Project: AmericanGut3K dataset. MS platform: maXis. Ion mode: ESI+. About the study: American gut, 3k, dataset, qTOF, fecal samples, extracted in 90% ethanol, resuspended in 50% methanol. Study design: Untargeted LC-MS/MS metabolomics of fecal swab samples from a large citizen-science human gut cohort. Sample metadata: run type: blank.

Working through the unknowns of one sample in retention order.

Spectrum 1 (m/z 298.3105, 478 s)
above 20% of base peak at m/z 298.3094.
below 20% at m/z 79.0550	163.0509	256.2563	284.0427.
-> Tentative composition C19H40NO+.

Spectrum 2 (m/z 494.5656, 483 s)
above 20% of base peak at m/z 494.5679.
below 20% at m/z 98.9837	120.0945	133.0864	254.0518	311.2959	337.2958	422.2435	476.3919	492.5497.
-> Tentative composition C34H72N+.

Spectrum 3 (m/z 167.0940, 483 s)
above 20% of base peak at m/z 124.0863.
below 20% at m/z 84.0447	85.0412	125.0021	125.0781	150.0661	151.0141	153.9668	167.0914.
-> Likely formula C7H10N4O ([M+H]+, ion C7H11N4O+).
Chance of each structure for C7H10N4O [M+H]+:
  13% (2,6-dimethylpyrimidin-4-yl)urea, Cc1cc(NC(N)=O)nc(C)n1
  87% not listed
Assigned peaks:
  m/z 84.0447 C4H6NO+ loss of C3H5N3
  m/z 124.0863 C6H10N3+ loss of HNCO
  m/z 150.0661 C7H8N3O+ loss of NH3
  m/z 167.0914 precursor

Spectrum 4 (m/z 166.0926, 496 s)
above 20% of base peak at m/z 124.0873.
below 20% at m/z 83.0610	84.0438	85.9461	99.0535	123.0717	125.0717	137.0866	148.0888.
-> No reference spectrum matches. No confident formula. Small ions: 84.0438 C4H6NO+.

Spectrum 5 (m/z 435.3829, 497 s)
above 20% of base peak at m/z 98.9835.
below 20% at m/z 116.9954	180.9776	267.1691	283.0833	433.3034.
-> Tentative composition C28H51O3+. Another ion of the same compound would help confirm this. Some main peaks are unassigned, so the spectrum may be mixed.

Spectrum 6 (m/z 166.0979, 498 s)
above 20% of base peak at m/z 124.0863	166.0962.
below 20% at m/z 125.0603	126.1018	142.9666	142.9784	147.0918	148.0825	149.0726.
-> Likely formula C8H11N3O ([M+H]+, ion C8H12N3O+).
Chance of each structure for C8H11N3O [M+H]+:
  5% CC(=O)Nc1ccc(C)c(N)n1 (in silico)
  4% CC(=O)Nc1nc(N)ccc1C (in silico)
  4% CC(=O)Nc1cc(C)cc(N)n1 (in silico)
  87% not listed
Assigned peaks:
  m/z 124.0863 C6H10N3+ loss of C2H2O
  m/z 166.0962 precursor

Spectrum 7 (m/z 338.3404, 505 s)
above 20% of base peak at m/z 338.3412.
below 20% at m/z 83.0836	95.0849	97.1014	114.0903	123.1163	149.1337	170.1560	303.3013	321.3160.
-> Tentatively the lipid FA 22:1 amide (C22H43NO, [M+H]+).
Assigned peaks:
  m/z 95.0849 C7H11+
  m/z 97.1014 C7H13+
  m/z 114.0903 C6H12NO+
  m/z 123.1163 C9H15+
  m/z 321.3160 C22H41O+ loss of NH3
  m/z 338.3412 precursor

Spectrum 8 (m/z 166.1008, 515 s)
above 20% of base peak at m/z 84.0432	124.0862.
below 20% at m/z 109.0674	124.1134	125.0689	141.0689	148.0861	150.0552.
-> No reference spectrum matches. No confident formula.

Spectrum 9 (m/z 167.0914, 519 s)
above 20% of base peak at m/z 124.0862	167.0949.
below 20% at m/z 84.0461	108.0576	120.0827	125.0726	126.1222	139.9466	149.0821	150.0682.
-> Tentative composition C7H11N4O+. This scan alone may not settle the call.
Chance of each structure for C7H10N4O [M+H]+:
  18% (2,6-dimethylpyrimidin-4-yl)urea, Cc1cc(NC(N)=O)nc(C)n1
  82% not listed
Assigned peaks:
  m/z 124.0862 C6H10N3+ loss of HNCO
  m/z 149.0821 C7H9N4+ loss of H2O

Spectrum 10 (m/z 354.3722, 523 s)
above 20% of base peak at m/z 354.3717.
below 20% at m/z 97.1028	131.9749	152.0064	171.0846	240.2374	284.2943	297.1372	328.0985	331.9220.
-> The ion is C23H48NO+. This scan alone may not settle the call.

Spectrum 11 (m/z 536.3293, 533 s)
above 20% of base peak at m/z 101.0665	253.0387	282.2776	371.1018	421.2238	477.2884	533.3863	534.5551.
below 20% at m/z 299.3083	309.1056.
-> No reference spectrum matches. No confident formula.

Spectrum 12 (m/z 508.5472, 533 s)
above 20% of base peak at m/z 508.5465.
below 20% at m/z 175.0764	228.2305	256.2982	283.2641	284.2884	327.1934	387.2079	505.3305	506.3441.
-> Tentative composition C34H70NO+. This scan alone may not settle the call.

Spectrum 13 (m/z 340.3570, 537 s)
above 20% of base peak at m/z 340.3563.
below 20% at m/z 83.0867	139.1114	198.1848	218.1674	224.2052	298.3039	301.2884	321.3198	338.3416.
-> Tentative composition C22H46NO+.

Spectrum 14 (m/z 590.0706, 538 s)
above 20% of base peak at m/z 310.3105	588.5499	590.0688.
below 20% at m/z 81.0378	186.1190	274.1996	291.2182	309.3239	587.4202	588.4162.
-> Reads as inorganic or metal-containing ion. This scan alone may not settle the call.

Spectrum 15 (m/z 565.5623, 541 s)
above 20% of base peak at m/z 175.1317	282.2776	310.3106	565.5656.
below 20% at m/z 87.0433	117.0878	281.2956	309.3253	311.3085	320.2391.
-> Likely N-[2-(hexadecanoylamino)ethyl]octadecanamide, CCCCCCCCCCCCCCCCCC(=O)NCCNC(=O)CCCCCCCCCCCCCCC or a close isomer (C36H72N2O2, [M+H]+). Likely class: Fatty Acyls.
Chance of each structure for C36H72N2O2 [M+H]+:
  72% N-[2-(hexadecanoylamino)ethyl]octadecanamide, CCCCCCCCCCCCCCCCCC(=O)NCCNC(=O)CCCCCCCCCCCCCCC
  28% not listed
Assigned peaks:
  m/z 87.0433 C4H7O2+
  m/z 281.2956 C18H37N2+
  m/z 282.2776 C18H36NO+
  m/z 309.3253 C20H41N2+
  m/z 310.3106 C20H40NO+
  m/z 565.5656 precursor
